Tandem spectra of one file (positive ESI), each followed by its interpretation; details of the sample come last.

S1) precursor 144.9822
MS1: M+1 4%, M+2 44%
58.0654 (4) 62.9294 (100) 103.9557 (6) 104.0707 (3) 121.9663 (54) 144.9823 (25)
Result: Likely inorganic or metal-containing ion. Elutes at 6.3 min. CE 53.

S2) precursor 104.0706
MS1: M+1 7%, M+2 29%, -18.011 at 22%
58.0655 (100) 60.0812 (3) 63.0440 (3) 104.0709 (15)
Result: C4H10NO2+; most likely C4H9NO2 as [M+H]+. No structure assigned. Elutes at 6.3 min. CE 53.
Structure candidates for C4H9NO2 [M+H]+, most likely first: Dimethylglycine, CN(C)CC(=O)O 27%; N-Ethylglycine, CCNCC(=O)O 6%; 2-aminobutyric acid, CCC(N)C(=O)O 4%; not listed 63%
Peak assignments: m/z 58.0655 C3H8N+ (CH2O2 lost); m/z 104.0709 precursor

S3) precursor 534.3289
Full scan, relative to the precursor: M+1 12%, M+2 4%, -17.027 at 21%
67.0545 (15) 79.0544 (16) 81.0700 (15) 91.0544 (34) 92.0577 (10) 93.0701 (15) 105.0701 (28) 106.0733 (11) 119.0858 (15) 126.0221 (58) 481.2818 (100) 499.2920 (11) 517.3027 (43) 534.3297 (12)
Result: Ion formula C26H49N2O7S+; adduct and structure open. Class: Steroids and steroid derivatives. What was isolated is the M+1 isotope of that ion. Elutes at 6.3 min. CE 53.

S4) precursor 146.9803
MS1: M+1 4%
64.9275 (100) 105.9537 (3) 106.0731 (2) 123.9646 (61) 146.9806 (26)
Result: Likely inorganic or metal-containing ion. Elutes at 6.3 min. CE 53.

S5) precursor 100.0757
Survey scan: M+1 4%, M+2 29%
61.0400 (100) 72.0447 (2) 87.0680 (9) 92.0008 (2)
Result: Tentative composition C5H10NO+. Some main peaks are unassigned, so the spectrum may be mixed. Elutes at 6.3 min. CE 53.

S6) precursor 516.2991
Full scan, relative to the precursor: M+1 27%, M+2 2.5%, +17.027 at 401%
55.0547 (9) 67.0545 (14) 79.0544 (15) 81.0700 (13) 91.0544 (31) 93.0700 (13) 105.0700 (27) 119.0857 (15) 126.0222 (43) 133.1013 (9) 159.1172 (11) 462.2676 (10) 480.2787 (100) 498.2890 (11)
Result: [M+H]+ of C26H45NO7S; a weak lead is taurohyocholic acid, CC(CCC(=O)NCCS(=O)(=O)O)C1CCC2C3C(O)C(O)C4CC(O)CCC4(C)C3CCC12C or something close to it. Elutes at 6.4 min. CE 53.
Peak assignments: m/z 55.0547 C4H7+; m/z 67.0545 C5H7+; m/z 79.0544 C6H7+; m/z 81.0700 C6H9+; m/z 91.0544 C7H7+; m/z 93.0700 C7H9+; m/z 105.0700 C8H9+; m/z 119.0857 C9H11+; m/z 126.0222 C2H8NO3S+; m/z 133.1013 C10H13+; m/z 159.1172 C12H15+; m/z 462.2676 C26H40NO4S+ (3 H2O lost); m/z 480.2787 C26H42NO5S+ (2 H2O lost); m/z 498.2890 C26H44NO6S+ (H2O lost)

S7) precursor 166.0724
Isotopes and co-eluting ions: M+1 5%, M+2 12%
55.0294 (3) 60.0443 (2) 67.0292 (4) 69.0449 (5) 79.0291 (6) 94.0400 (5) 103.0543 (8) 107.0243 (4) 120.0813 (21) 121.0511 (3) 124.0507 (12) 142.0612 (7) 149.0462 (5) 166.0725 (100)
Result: Ion formula C6H8N5O+; adduct and structure open. Elutes at 6.4 min. CE 53.
Peak assignments: m/z 55.0294 C2H3N2+ (C4H5N3O lost); m/z 60.0443 C2H6NO+ (C4H2N4 lost); m/z 67.0292 C3H3N2+ (C3H5N3O lost); m/z 69.0449 C3H5N2+ (C3H3N3O lost); m/z 79.0291 C4H3N2+ (C2H5N3O lost); m/z 94.0400 C4H4N3+ (C2H4N2O lost); m/z 107.0243 C5H3N2O+ (CH5N3 lost); m/z 121.0511 C5H5N4+ (CH3NO lost); m/z 124.0507 C5H6N3O+ (CH2N2 lost); m/z 149.0462 C6H5N4O+ (NH3 lost); m/z 166.0725 precursor

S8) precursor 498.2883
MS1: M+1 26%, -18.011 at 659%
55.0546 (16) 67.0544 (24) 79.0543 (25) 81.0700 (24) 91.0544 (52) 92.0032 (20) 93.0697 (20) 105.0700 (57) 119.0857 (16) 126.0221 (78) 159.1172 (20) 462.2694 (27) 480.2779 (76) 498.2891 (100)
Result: [M+H-H2O]+ of C26H45NO7S; probably Taurocholic acid, CC(CCC(=O)NCCS(=O)(=O)O)C1CCC2C3C(O)CC4CC(O)CCC4(C)C3CC(O)C12C or a near isomer. Elutes at 6.4 min. CE 53.
Structure candidates for C26H45NO7S [M+H-H2O]+, most likely first: Taurocholic acid, CC(CCC(=O)NCCS(=O)(=O)O)C1CCC2C3C(O)CC4CC(O)CCC4(C)C3CC(O)C12C 35%; CC(CCC(=O)O)C1CCC2C3C(O)CC4CC(NCCS(=O)(=O)O)CCC4(C)C3CC(O)C12C 3%; not listed 62%
Peak assignments: m/z 55.0546 C4H7+; m/z 67.0544 C5H7+; m/z 79.0543 C6H7+; m/z 81.0700 C6H9+; m/z 91.0544 C7H7+; m/z 93.0697 C7H9+; m/z 105.0700 C8H9+; m/z 119.0857 C9H11+; m/z 126.0221 C2H8NO3S+; m/z 159.1172 C12H15+; m/z 480.2779 C26H42NO5S+ (H2O lost); m/z 498.2891 precursor

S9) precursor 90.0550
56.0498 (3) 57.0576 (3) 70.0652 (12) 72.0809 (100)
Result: Ion formula C3H8NO2+; adduct and structure open. Some main peaks are unassigned, so the spectrum may be mixed. The spectrum may be mixed. Elutes at 6.4 min. CE 53.

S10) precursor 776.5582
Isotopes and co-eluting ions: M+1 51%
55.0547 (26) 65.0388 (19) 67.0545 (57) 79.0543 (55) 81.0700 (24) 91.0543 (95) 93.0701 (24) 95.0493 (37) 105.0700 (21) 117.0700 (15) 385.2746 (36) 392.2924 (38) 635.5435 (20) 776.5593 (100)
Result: Tentative composition C45H79NO7P+. Elutes at 6.4 min. CE 53.
Peak assignments: m/z 55.0547 C4H7+; m/z 65.0388 C5H5+; m/z 67.0545 C5H7+; m/z 79.0543 C6H7+; m/z 81.0700 C6H9+; m/z 91.0543 C7H7+; m/z 93.0701 C7H9+; m/z 95.0493 C6H7O+; m/z 105.0700 C8H9+; m/z 117.0700 C9H9+; m/z 385.2746 C25H37O3+; m/z 392.2924 C20H43NO4P+; m/z 776.5593 precursor

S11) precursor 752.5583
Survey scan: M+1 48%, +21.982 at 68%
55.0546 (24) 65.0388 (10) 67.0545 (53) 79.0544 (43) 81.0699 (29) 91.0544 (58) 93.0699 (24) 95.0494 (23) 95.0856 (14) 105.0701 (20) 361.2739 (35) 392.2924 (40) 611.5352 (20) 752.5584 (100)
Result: C43H79NO7P+; most likely C43H78NO7P as [M+H]+. No structure assigned. Elutes at 6.5 min. CE 53.
Peak assignments: m/z 55.0546 C4H7+; m/z 65.0388 C5H5+; m/z 67.0545 C5H7+; m/z 79.0544 C6H7+; m/z 81.0699 C6H9+; m/z 91.0544 C7H7+; m/z 93.0699 C7H9+; m/z 95.0494 C6H7O+; m/z 95.0856 C7H11+; m/z 105.0701 C8H9+; m/z 361.2739 C23H37O3+; m/z 392.2924 C20H43NO4P+; m/z 752.5584 precursor

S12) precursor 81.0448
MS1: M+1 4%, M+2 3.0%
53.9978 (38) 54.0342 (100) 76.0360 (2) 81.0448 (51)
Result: C4H5N2+; most likely C4H4N2 as [M+H]+. No structure assigned. Elutes at 6.5 min. CE 53.
Structure candidates for C4H4N2 [M+H]+, most likely first: Pyrimidine, c1cncnc1 29%; Pyridazine, c1ccnnc1 7%; Pyrazine, c1cnccn1 7%; not listed 57%
Peak assignments: m/z 54.0342 C3H4N+ (HCN lost); m/z 81.0448 precursor

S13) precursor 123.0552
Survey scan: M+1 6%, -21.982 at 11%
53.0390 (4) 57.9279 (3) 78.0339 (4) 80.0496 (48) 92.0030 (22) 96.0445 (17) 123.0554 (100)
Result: Likely Nicotinamide, NC(=O)c1cccnc1 (C6H6N2O, [M+H]+). Class: Pyridines and derivatives. Elutes at 6.5 min. CE 53.
Structure candidates for C6H6N2O [M+H]+, most likely first: Nicotinamide, NC(=O)c1cccnc1 88%; Isonicotinamide, NC(=O)c1ccncc1 4%; not listed 8%
Peak assignments: m/z 53.0390 C4H5+ (C2H2N2O lost); m/z 78.0339 C5H4N+ (CH3NO lost); m/z 80.0496 C5H6N+ (HNCO lost); m/z 96.0445 C5H6NO+ (HCN lost); m/z 123.0554 precursor

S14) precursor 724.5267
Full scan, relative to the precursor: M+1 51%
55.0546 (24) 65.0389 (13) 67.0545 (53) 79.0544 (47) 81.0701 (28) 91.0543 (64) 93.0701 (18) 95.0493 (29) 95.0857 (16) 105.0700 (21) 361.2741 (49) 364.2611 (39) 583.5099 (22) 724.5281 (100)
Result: C41H75NO7P+; most likely C41H74NO7P as [M+H]+. No structure assigned. Elutes at 6.5 min. CE 53.
Peak assignments: m/z 55.0546 C4H7+; m/z 65.0389 C5H5+; m/z 67.0545 C5H7+; m/z 79.0544 C6H7+; m/z 81.0701 C6H9+; m/z 91.0543 C7H7+; m/z 93.0701 C7H9+; m/z 95.0493 C6H7O+; m/z 95.0857 C7H11+; m/z 105.0700 C8H9+; m/z 361.2741 C23H37O3+; m/z 364.2611 C18H39NO4P+; m/z 583.5099 C39H67O3+ (C2H8NO4P lost); m/z 724.5281 precursor

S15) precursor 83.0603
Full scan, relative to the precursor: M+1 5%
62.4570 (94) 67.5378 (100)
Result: Ion formula C4H7N2+; adduct and structure open. A better scan would help confirm this. Some main peaks are unassigned, so the spectrum may be mixed. Elutes at 6.5 min. CE 53.

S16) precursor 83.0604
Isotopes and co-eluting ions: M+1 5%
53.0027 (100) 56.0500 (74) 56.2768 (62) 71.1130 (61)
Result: C4H7N2+; most likely C4H6N2 as [M+H]+. No structure assigned. Some main peaks are unassigned, so the spectrum may be mixed. Elutes at 6.6 min. CE 53.

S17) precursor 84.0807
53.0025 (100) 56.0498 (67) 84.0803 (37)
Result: Ion formula C5H10N+; adduct and structure open. A better scan would help confirm this. The spectrum may be mixed. Elutes at 6.6 min. CE 53.

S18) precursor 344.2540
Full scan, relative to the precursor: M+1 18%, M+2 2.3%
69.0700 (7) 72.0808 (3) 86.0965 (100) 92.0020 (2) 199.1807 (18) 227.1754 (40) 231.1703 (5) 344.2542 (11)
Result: [M+H]+ of C17H33N3O4; a weak lead is Leu-Ile-Val, CCC(C)C(NC(=O)C(N)CC(C)C)C(=O)NC(C(=O)O)C(C)C or something close to it. Elutes at 6.6 min. CE 53.
Structure candidates for C17H33N3O4 [M+H]+, most likely first: Ile-Ile-Val, CCC(C)C(N)C(=O)NC(C(=O)NC(C(=O)O)C(C)C)C(C)CC 18%; Leu-Ile-Val, CCC(C)C(NC(=O)C(N)CC(C)C)C(=O)NC(C(=O)O)C(C)C 7%; Ile-Leu-Val, CCC(C)C(N)C(=O)NC(CC(C)C)C(=O)NC(C(=O)O)C(C)C 7%; Leu-Leu-Val, CC(C)CC(N)C(=O)NC(CC(C)C)C(=O)NC(C(=O)O)C(C)C 5%; not listed 63%
Peak assignments: m/z 69.0700 C5H9+; m/z 86.0965 C5H12N+; m/z 199.1807 C11H23N2O+ (C6H11NO3 lost); m/z 227.1754 C12H23N2O2+ (C5H11NO2 lost); m/z 231.1703 C11H23N2O3+ (C6H11NO lost); m/z 344.2542 precursor

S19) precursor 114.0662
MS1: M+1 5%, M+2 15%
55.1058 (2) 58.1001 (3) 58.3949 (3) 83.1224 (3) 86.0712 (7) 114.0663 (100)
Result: Ion formula C4H8N3O+; adduct and structure open. A better scan would help confirm this. Elutes at 6.6 min. CE 53.

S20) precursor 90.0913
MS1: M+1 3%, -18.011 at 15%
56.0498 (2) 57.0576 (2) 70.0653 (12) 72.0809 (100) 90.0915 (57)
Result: Likely Dimethylethanolamine, CN(C)CCO (C4H11NO, [M+H]+). Class: Organonitrogen compounds. Elutes at 6.6 min. CE 53.
Structure candidates for C4H11NO [M+H]+, most likely first: Dimethylethanolamine, CN(C)CCO 77%; not listed 23%
Peak assignments: m/z 72.0809 C4H10N+ (H2O lost); m/z 90.0915 precursor

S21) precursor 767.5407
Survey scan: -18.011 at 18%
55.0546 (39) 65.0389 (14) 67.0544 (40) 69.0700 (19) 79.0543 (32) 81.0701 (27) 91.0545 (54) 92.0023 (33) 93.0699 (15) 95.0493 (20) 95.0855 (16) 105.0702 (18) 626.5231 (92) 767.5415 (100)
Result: Mass differences fit C2H8NO4P to 626.5231. Low-mass fragments fit 105.0702 C8H9+, 95.0855 C7H11+, 95.0493 C6H7O+, 93.0699 C7H9+, 91.0545 C7H7+, 81.0701 C6H9+, 79.0543 C6H7+, 69.0700 C5H9+, 67.0544 C5H7+, 65.0389 C5H5+, 55.0546 C4H7+. Elutes at 6.6 min. CE 53.

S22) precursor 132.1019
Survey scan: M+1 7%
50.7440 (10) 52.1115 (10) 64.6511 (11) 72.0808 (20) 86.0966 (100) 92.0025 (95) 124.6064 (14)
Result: C6H14NO2+; most likely C6H13NO2 as [M+H]+. No structure assigned. Class: Carboxylic acids and derivatives. Elutes at 6.7 min. CE 53.
Structure candidates for C6H13NO2 [M+H]+, most likely first: Isoleucine, CCC(C)C(N)C(=O)O 27%; Leucine, CC(C)CC(N)C(=O)O 3%; not listed 70%
Peak assignments: m/z 72.0808 C4H10N+ (C2H4O2 lost); m/z 86.0966 C5H12N+ (CH2O2 lost)

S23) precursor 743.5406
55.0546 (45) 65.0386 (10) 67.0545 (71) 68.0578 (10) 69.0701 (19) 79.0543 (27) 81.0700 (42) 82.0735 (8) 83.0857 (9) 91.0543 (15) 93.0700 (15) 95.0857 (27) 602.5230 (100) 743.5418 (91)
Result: Ion formula C41H77NO8P+; adduct and structure open. What was isolated is the M+1 isotope of that ion. Elutes at 6.7 min. CE 53.

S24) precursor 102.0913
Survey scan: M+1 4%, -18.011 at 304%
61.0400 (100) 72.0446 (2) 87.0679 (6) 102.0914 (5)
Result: Tentative composition C5H12NO+. Some main peaks are unassigned, so the spectrum may be mixed. Elutes at 6.7 min. CE 53.

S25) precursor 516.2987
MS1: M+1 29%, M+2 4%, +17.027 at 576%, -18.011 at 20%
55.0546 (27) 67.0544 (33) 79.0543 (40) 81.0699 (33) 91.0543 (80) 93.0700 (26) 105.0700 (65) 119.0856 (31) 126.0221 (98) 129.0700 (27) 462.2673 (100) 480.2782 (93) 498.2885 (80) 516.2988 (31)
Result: [M+H]+ of C26H45NO7S; a weak lead is taurohyocholic acid, CC(CCC(=O)NCCS(=O)(=O)O)C1CCC2C3C(O)C(O)C4CC(O)CCC4(C)C3CCC12C or something close to it. Class: Steroids and steroid derivatives. Elutes at 6.8 min. CE 53.
Peak assignments: m/z 55.0546 C4H7+; m/z 67.0544 C5H7+; m/z 79.0543 C6H7+; m/z 81.0699 C6H9+; m/z 91.0543 C7H7+; m/z 93.0700 C7H9+; m/z 105.0700 C8H9+; m/z 119.0856 C9H11+; m/z 126.0221 C2H8NO3S+; m/z 129.0700 C10H9+; m/z 462.2673 C26H40NO4S+ (3 H2O lost); m/z 480.2782 C26H42NO5S+ (2 H2O lost); m/z 498.2885 C26H44NO6S+ (H2O lost); m/z 516.2988 precursor

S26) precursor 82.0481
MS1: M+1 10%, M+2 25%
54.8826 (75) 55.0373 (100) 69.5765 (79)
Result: Ion formula C4H5N2+; adduct and structure open. What was isolated is the M+1 isotope of that ion. Elutes at 6.8 min. CE 53.

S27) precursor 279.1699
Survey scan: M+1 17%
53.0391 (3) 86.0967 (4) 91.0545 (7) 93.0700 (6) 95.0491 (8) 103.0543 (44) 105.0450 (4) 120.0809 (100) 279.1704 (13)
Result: [M+H]+ of C15H22N2O3; a weak lead is 2-[[(2S)-2-amino-3-phenylpropanoyl]amino]hexanoic acid, CCCCC(NC(=O)C(N)Cc1ccccc1)C(=O)O or something close to it. Elutes at 6.8 min. CE 53.
Peak assignments: m/z 91.0545 C7H7+ (C8H16N2O3 lost); m/z 93.0700 C7H9+ (C8H14N2O3 lost); m/z 95.0491 C6H7O+ (C9H16N2O2 lost); m/z 103.0543 C8H7+ (C7H16N2O3 lost); m/z 105.0450 C6H5N2+ (C9H18O3 lost); m/z 120.0809 C8H10N+ (C7H13NO3 lost); m/z 279.1704 precursor

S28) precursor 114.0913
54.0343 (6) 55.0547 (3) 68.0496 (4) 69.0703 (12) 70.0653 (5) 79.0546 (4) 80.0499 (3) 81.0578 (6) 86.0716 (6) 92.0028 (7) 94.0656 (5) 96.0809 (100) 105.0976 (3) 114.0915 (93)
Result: Tentatively 2-Acetylpyrrolidine, CC(=O)C1CCCN1 (C6H11NO, [M+H]+). The spectrum may be mixed. Elutes at 6.8 min. CE 53.
Structure candidates for C6H11NO [M+H]+, most likely first: 2-Acetylpyrrolidine, CC(=O)C1CCCN1 54%; 2-[[(1E)-buta-1,3-dienyl]amino]ethanol, C=CC=CNCCO 6%; 3-(ethenylamino)butan-2-one, C=CNC(C)C(C)=O 3%; not listed 37%
Peak assignments: m/z 54.0343 C3H4N+ (C3H8O lost); m/z 68.0496 C4H6N+ (C2H6O lost); m/z 69.0703 C5H9+ (CH3NO lost); m/z 70.0653 C4H8N+ (C2H4O lost); m/z 96.0809 C6H10N+ (H2O lost); m/z 114.0915 precursor

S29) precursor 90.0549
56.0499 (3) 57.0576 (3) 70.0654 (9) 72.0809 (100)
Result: Ion formula C3H8NO2+; adduct and structure open. Some main peaks are unassigned, so the spectrum may be mixed. The spectrum may be mixed. Elutes at 6.8 min. CE 53.

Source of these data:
Species: Mus musculus
MS platform: Thermo Q Exactive Orbitrap
Run details: material: duodenum intestinal content; chromatography: HILIC; Merck SeQuant ZIC-HILIC (150 x 2.1 mm, 5 µm)
Dataset: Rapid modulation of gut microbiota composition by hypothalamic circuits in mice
